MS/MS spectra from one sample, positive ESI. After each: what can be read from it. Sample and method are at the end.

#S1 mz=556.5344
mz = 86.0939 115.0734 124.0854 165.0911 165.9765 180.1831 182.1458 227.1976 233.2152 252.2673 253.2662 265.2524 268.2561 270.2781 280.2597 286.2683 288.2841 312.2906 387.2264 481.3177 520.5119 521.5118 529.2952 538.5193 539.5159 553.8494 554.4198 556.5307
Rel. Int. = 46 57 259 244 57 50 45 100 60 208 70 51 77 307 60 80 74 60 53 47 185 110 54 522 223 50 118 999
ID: Neutral losses: H2O to 538.5193, 2 H2O to 520.5119. Fragments with one fitting formula: 124.0854 C6H10N3+. No confident formula. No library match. tR 9.3 min.

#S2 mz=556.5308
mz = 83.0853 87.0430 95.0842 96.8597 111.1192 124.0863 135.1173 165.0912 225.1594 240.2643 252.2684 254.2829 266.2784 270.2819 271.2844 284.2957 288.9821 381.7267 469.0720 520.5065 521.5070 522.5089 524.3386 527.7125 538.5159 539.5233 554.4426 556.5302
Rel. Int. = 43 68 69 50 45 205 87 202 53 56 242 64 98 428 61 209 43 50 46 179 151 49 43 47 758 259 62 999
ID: A weak lead: Cer 34:0;O3, C34H69NO4, [M+H]+. A better scan would help confirm this. tR 9.4 min.
Assigned peaks: 83.0853: C6H11+; 87.0430: C4H7O2+; 95.0842: C7H11+; 252.2684: C17H34N+; 254.2829: C17H36N+; 520.5065: C34H66NO2+ (2 H2O lost); 538.5159: C34H68NO3+ (H2O lost); 556.5302: C34H70NO4+ precursor

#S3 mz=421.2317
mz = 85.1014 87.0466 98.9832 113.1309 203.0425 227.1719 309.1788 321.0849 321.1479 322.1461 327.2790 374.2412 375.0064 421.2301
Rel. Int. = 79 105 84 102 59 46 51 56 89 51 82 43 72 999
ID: Best ion formula, uncertain: C18H39NaO7P+. tR 9.4 min.

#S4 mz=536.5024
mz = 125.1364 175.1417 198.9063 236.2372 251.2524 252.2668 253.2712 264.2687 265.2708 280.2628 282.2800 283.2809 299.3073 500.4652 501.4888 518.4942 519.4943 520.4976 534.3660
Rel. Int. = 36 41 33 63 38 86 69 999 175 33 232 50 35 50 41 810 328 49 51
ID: The ion is C34H66NO3+. A better scan would help confirm this. tR 9.4 min.

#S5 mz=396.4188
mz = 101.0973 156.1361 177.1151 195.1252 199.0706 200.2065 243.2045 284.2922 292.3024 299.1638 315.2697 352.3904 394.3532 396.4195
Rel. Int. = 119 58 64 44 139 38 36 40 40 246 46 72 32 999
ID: Best ion formula, uncertain: C26H54NO+. A better scan would help confirm this. tR 9.4 min.

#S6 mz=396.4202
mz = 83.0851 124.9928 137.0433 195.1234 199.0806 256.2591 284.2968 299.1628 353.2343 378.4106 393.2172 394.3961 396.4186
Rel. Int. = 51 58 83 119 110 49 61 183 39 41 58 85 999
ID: Best ion formula, uncertain: C26H54NO+. A better scan would help confirm this. tR 9.4 min.

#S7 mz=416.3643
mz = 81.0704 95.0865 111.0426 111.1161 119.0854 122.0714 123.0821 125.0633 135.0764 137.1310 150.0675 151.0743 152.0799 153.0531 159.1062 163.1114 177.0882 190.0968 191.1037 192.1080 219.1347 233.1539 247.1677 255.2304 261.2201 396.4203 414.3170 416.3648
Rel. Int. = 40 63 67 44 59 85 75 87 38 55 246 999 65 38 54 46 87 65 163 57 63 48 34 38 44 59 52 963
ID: Fragments with one fitting formula: 137.1310 C10H17+, 119.0854 C9H11+. No confident formula. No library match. tR 9.4 min.

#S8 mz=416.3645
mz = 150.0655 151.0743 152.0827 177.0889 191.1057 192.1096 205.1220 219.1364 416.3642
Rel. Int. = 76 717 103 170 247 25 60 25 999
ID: Ranked ion formulas (unconfirmed): C24H51NO2P+ (70% of fragment height). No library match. tR 9.4 min.

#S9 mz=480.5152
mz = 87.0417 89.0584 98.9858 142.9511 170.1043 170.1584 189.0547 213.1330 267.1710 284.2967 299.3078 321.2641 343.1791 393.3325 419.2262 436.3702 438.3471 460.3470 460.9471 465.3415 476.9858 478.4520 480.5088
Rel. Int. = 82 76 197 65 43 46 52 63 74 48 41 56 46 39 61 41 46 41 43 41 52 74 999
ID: Best ion formula, uncertain: C32H66NO+. A better scan would help confirm this. tR 9.5 min.

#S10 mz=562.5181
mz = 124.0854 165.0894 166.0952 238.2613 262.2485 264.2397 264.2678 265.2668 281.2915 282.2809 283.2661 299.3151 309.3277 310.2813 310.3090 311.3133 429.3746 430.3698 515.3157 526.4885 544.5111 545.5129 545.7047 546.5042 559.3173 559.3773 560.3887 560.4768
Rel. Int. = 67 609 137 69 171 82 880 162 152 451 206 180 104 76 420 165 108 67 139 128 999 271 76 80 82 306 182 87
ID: The ion is C36H68NO3+. tR 9.5 min.

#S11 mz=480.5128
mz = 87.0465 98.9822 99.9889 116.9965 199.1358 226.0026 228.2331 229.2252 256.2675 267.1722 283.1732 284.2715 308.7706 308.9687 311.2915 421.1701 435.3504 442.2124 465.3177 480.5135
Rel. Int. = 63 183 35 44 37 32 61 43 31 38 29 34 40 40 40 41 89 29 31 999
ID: Best ion formula, uncertain: C32H66NO+. A better scan would help confirm this. tR 9.5 min.

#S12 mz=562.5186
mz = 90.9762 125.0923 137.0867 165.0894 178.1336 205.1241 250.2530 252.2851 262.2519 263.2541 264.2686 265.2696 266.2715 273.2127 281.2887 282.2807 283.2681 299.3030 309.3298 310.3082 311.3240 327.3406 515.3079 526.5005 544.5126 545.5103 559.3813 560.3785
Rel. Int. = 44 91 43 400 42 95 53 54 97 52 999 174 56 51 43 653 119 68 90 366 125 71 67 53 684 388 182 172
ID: The ion is C36H68NO3+. A better scan would help confirm this. tR 9.5 min.

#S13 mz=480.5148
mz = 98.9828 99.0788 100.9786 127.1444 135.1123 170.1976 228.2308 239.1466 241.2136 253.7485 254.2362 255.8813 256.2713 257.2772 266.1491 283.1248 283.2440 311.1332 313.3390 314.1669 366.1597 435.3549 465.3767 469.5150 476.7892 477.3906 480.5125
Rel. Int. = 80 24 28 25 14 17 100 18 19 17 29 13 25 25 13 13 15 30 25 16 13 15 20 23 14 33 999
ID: Best ion formula, uncertain: C32H66NO+. A better scan would help confirm this. tR 9.5 min.

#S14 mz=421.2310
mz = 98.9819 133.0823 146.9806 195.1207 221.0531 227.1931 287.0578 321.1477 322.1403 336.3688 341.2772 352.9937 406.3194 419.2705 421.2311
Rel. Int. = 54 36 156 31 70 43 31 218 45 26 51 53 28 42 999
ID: The ion is C18H39NaO7P+. tR 9.5 min.

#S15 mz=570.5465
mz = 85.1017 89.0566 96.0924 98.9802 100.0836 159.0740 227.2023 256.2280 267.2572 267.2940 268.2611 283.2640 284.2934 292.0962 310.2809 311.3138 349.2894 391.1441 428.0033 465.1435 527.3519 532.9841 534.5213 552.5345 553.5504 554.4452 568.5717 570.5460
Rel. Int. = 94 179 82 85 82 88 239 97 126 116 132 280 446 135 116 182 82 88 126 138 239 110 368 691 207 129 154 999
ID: Neutral losses: H2O to 552.5345, 2 H2O to 534.5213. Ranked ion formulas (unconfirmed): C35H72NO4+ (32% of fragment height). Top candidate: [M+H]+ of C35H71NO4. Under C35H72NO4+: peaks explained: 552.5345 C35H70NO3+, 534.5213 C35H68NO2+, 284.2934 C18H38NO+, 268.2611 C17H34NO+. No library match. tR 9.6 min.

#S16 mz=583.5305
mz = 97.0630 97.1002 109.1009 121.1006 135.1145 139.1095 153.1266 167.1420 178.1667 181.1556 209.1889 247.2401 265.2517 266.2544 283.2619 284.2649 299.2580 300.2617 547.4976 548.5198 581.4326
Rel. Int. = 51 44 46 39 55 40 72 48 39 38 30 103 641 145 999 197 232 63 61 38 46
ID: Ion C36H71O5+, likely [M+H]+ of C36H70O5; structure open. A better scan would help confirm this. tR 9.6 min.
Structure candidates for C36H70O5 [M+H]+, most likely first: 12-(12-hydroxyoctadecanoyloxy)octadecanoic acid, CCCCCCC(O)CCCCCCCCCCC(=O)OC(CCCCCC)CCCCCCCCCCC(=O)O (0.12); 12-(7-hydroxyoctadecanoyloxy)octadecanoic acid, CCCCCCCCCCCC(O)CCCCCC(=O)OC(CCCCCC)CCCCCCCCCCC(=O)O (0.06); 2-(2-hexadecanoyloxyethoxy)ethyl hexadecanoate, CCCCCCCCCCCCCCCC(=O)OCCOCCOC(=O)CCCCCCCCCCCCCCC (0.04); not listed (0.78)
Assigned peaks: 97.1002: C7H13+; 109.1009: C8H13+; 153.1266: C10H17O+; 167.1420: C11H19O+; 247.2401: C18H31+; 265.2517: C18H33O+; 283.2619: C18H35O2+

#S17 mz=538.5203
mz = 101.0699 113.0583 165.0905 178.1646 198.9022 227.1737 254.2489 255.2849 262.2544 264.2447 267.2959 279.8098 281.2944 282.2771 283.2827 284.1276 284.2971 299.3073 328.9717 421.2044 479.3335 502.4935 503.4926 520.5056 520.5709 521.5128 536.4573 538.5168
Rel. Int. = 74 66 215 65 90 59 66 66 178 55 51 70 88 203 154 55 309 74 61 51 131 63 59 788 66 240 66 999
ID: A weak lead: Cer 34:1;O2, C34H67NO3, [M+H]+. tR 9.6 min.
Assigned peaks: 113.0583: C6H9O2+; 165.0905: C10H13O2+; 282.2771: C18H36NO+; 502.4935: C34H64NO+ (2 H2O lost); 520.5056: C34H66NO2+ (H2O lost); 538.5168: C34H68NO3+ precursor

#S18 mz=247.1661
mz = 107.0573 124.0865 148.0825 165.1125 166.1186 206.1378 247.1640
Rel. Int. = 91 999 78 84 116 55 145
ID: Best ion formula, uncertain: C12H19N6+. tR 9.6 min.
Assigned peaks: 124.0865: C6H10N3+; 165.1125: C8H13N4+ (C4H6N2 lost); 206.1378: C10H16N5+ (C2H3N lost); 247.1640: C12H19N6+ precursor

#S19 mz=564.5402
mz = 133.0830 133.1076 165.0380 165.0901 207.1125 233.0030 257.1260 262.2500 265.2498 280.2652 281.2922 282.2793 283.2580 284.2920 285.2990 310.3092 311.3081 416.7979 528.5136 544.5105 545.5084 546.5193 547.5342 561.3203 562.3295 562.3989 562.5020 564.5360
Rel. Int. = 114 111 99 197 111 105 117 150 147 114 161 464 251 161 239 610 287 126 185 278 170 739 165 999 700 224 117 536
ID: Neutral losses: 2 H2O to 528.5136. No confident formula. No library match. tR 9.7 min.

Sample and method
Organism: Homo sapiens
Instrument: maXis
Study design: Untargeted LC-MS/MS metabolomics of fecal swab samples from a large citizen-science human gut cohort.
Clinical group: healthy
Extract: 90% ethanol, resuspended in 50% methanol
Material: feces
Title: AmericanGut3K dataset
Repository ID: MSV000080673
